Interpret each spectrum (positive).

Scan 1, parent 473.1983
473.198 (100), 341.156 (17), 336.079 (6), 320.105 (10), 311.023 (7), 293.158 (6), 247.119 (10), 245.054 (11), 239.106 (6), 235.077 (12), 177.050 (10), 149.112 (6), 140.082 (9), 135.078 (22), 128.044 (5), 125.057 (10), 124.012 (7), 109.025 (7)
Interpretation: Neutral losses: C5H8O4 to 341.156. Eluted at 234 s.

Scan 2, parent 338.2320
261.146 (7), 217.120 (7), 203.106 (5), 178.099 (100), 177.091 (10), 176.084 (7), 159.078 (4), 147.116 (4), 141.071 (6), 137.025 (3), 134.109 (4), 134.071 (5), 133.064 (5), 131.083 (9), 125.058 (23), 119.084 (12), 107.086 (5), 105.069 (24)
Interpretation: Candidate ion formulas, none certain: C19H32NO4+ 0.73. Assuming C19H32NO4+: assigned ions: 261.146 C16H21O3+, 177.091 C11H13O2+, 147.116 C11H15+, 141.071 C11H9+, 133.064 C9H9O+, 125.058 C7H9O2+, 119.084 C9H11+, 107.086 C8H11+, 105.069 C8H9+. Eluted at 236 s.

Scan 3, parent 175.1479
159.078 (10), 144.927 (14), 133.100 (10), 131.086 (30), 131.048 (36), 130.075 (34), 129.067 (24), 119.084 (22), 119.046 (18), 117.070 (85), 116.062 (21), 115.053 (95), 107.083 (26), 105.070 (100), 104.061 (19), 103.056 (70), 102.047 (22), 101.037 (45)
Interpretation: Tentative composition C13H19+. Eluted at 237 s.

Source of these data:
Organism: Oldenlandia diffusa
MS platform: 6545 Q-TOF LC/MS
Preparation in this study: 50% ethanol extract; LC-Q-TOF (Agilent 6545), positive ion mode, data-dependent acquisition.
This injection: material: herbal medicine (traditional Chinese medicine) extract; extract: 50% ethanol
Title: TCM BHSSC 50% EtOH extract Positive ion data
